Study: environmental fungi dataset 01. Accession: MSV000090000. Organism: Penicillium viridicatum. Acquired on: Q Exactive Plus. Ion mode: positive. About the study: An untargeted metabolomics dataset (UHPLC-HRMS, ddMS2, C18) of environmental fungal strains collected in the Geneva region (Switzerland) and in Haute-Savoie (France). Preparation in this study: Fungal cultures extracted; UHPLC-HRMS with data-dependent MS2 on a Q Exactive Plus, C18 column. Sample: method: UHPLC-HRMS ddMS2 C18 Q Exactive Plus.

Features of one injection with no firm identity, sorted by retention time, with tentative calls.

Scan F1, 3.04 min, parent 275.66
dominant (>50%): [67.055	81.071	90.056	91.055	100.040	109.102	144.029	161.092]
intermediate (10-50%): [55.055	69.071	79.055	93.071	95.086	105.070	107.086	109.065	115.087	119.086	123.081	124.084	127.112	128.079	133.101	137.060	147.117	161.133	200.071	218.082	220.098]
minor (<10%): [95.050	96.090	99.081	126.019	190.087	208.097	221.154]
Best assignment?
Unknown.

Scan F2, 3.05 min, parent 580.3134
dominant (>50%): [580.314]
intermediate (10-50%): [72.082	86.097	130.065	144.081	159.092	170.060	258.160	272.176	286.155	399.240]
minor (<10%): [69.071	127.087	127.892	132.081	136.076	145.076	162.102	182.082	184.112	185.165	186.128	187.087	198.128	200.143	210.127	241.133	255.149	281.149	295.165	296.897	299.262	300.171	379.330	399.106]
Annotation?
Low-mass fragments fit 162.102 C9H12N3+, 159.092 C10H11N2+, 145.076 C9H9N2+, 144.081 C10H10N+, 136.076 C8H10NO+, 132.081 C9H10N+, 130.065 C9H8N+, 127.087 C6H11N2O+, 86.097 C5H12N+.

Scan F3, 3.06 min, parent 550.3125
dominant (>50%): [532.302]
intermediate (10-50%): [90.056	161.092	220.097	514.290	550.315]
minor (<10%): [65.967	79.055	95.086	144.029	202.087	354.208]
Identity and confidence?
Low-mass fragments fit 161.092 C6H13N2O3+, 144.029 C5H6NO4+.

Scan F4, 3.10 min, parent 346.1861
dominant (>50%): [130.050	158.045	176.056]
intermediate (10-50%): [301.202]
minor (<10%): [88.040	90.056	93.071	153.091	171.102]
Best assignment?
Low-mass fragments fit 171.102 C9H15O3+, 158.045 C6H8NO4+, 130.050 C5H8NO3+, 93.071 C7H9+, 90.056 C3H8NO2+, 88.040 C3H6NO2+.

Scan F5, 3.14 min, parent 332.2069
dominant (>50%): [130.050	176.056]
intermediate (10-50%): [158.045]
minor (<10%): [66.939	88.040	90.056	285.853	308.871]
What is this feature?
Low-mass fragments fit 158.045 C6H8NO4+, 130.050 C5H8NO3+.

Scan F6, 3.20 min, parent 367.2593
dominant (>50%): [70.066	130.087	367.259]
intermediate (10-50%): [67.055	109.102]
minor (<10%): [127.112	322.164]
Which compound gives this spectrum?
Low-mass fragments fit 130.087 C6H12NO2+, 127.112 C8H15O+, 109.102 C8H13+.

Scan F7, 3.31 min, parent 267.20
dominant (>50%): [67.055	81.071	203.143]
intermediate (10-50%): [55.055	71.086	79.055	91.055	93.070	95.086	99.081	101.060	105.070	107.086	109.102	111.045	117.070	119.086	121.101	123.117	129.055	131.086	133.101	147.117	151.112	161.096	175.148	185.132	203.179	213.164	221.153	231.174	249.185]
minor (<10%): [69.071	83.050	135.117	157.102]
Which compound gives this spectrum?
No annotation.

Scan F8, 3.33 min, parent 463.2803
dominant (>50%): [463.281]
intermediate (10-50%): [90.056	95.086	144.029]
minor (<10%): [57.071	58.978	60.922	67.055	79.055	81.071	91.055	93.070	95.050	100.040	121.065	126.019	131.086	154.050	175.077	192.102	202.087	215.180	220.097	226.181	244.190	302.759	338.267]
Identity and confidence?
Low-mass fragments fit 144.029 C5H6NO4+, 131.086 C10H11+, 126.019 C5H4NO3+, 100.040 C4H6NO2+, 95.086 C7H11+, 95.050 C6H7O+, 93.070 C7H9+, 90.056 C3H8NO2+, 79.055 C6H7+.

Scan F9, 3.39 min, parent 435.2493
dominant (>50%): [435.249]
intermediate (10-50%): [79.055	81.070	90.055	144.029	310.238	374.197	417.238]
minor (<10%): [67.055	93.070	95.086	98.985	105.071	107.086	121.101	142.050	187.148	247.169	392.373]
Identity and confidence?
Low-mass fragments fit 144.029 C5H6NO4+, 142.050 C6H8NO3+, 107.086 C8H11+, 95.086 C7H11+, 93.070 C7H9+, 90.055 C3H8NO2+, 81.070 C6H9+.

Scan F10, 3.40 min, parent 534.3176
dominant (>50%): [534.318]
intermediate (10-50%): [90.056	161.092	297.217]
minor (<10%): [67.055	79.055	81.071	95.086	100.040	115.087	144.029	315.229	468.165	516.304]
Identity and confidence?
Low-mass fragments fit 161.092 C6H13N2O3+, 144.029 C5H6NO4+, 115.087 C5H11N2O+, 95.086 C7H11+.

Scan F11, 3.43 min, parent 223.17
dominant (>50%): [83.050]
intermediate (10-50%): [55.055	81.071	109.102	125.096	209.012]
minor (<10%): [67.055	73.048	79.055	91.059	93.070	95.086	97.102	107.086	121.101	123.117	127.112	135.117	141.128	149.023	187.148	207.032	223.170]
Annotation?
Low-mass fragments fit 125.096 C8H13O+, 123.117 C9H15+, 121.101 C9H13+, 109.102 C8H13+, 107.086 C8H11+, 97.102 C7H13+.

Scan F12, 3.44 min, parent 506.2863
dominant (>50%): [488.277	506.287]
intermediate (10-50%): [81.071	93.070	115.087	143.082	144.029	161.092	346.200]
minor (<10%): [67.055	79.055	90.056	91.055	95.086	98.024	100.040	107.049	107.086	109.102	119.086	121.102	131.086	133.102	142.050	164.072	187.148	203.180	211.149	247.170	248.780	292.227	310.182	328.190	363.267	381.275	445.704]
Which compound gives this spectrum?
Low-mass fragments fit 161.092 C6H13N2O3+, 144.029 C5H6NO4+, 143.082 C6H11N2O2+, 142.050 C6H8NO3+, 131.086 C10H11+, 121.102 C9H13+, 115.087 C5H11N2O+, 107.086 C8H11+, 107.049 C7H7O+, 100.040 C4H6NO2+, 98.024 C4H4NO2+, 95.086 C7H11+, 93.070 C7H9+, 91.055 C7H7+, 90.056 C3H8NO2+.

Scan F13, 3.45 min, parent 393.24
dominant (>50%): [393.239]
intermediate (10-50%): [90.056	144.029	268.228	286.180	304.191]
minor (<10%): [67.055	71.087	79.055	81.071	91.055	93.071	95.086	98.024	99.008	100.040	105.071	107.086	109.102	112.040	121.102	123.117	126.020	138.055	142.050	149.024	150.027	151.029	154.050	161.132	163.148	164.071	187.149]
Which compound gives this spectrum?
Low-mass fragments fit 163.148 C12H19+, 154.050 C7H8NO3+, 144.029 C5H6NO4+, 142.050 C6H8NO3+, 121.102 C9H13+, 112.040 C5H6NO2+, 109.102 C8H13+, 91.055 C7H7+.

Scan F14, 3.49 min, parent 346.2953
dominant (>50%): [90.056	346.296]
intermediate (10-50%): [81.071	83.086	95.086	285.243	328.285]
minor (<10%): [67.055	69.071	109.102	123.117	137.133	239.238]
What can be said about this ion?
Low-mass fragments fit 109.102 C8H13+, 95.086 C7H11+.

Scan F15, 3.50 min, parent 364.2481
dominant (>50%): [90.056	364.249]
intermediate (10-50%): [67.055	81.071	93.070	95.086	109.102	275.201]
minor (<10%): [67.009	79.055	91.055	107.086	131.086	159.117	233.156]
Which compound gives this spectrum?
Low-mass fragments fit 109.102 C8H13+, 95.086 C7H11+, 93.070 C7H9+, 90.056 C3H8NO2+.

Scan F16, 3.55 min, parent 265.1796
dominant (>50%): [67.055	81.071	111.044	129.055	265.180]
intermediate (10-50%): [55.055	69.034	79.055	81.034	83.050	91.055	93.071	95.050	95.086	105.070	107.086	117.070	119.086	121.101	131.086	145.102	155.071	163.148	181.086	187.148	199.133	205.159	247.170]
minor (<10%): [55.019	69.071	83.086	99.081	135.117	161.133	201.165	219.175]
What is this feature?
Low-mass fragments fit 163.148 C12H19+, 161.133 C12H17+, 155.071 C8H11O3+, 145.102 C11H13+, 135.117 C10H15+, 131.086 C10H11+, 129.055 C6H9O3+, 121.101 C9H13+, 119.086 C9H11+, 117.070 C9H9+, 111.044 C6H7O2+, 107.086 C8H11+, 105.070 C8H9+, 99.081 C6H11O+, 95.086 C7H11+, 95.050 C6H7O+.
